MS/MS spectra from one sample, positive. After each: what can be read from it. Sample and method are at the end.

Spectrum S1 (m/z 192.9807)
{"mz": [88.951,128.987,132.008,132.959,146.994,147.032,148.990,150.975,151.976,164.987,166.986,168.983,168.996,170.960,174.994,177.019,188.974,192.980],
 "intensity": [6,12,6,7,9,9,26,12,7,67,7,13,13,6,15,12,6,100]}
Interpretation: Precursor loses CO to 164.987, CO2 to 148.990. RT = 34 s

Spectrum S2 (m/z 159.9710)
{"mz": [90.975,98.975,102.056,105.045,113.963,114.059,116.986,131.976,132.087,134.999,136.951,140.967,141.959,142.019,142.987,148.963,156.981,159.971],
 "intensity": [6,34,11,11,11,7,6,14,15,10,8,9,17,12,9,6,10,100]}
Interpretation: Ion formula probably C4H2NO4S+. A better scan would help confirm this. RT = 57 s

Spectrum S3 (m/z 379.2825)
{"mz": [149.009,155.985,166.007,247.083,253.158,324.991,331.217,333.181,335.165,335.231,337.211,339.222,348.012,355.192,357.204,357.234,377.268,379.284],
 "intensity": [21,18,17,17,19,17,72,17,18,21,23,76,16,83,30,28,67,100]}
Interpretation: Not annotated. RT = 69 s

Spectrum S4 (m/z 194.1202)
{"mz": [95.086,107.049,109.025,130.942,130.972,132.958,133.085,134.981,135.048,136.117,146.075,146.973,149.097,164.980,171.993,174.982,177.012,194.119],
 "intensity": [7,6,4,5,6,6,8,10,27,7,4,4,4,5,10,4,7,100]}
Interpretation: Precursor loses CH3NO to 149.097. Fragments with one fitting formula: 95.086 C7H11+. RT = 87 s

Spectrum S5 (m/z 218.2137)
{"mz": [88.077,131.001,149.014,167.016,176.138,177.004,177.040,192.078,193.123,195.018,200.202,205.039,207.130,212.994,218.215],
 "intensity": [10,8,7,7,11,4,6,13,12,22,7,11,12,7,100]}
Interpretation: Precursor loses H2O to 200.202. Fragments with one fitting formula: 88.077 C4H10NO+. RT = 207 s

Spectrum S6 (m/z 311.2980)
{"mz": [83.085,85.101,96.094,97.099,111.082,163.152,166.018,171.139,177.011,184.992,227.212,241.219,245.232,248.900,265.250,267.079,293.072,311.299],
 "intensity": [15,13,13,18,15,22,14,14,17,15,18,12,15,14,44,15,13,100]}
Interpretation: Fragments with one fitting formula: 85.101 C6H13+, 83.085 C6H11+. RT = 215 s

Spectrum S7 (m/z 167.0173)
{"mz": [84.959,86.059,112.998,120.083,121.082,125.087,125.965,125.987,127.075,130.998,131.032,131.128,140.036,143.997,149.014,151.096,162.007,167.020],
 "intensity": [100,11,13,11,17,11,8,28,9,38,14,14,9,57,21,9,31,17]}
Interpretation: Likely inorganic or metal-containing ion. RT = 283 s

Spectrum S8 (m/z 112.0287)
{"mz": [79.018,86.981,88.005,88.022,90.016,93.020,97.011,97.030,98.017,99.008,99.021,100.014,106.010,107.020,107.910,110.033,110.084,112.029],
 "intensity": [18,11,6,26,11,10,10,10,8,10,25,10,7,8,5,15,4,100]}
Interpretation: Not annotated. RT = 315 s

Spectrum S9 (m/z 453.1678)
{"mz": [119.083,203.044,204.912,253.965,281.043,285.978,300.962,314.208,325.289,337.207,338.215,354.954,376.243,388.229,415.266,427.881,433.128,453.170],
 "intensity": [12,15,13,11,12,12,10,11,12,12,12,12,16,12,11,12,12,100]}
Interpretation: Ion formula probably C24H30KO6+. This ion alone may not settle the call. Some main peaks are unassigned, so the spectrum may be mixed. RT = 389 s

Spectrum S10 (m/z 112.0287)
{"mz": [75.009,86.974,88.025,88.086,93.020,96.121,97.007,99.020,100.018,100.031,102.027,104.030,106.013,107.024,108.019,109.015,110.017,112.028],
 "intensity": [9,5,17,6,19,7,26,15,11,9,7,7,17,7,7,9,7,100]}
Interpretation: No annotation. RT = 511 s

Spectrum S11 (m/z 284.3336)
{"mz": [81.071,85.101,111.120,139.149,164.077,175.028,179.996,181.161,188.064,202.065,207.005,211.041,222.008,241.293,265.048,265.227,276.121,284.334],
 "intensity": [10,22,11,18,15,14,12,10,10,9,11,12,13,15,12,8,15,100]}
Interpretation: Fragments with one fitting formula: 85.101 C6H13+, 81.071 C6H9+. RT = 548 s

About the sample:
MS platform: maXis
Study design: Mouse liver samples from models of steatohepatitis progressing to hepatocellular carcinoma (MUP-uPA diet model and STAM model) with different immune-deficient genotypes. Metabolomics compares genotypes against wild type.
Run type: blank
Data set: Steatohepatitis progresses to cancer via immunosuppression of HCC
Tags: HCC, NAFLD, NASH
MassIVE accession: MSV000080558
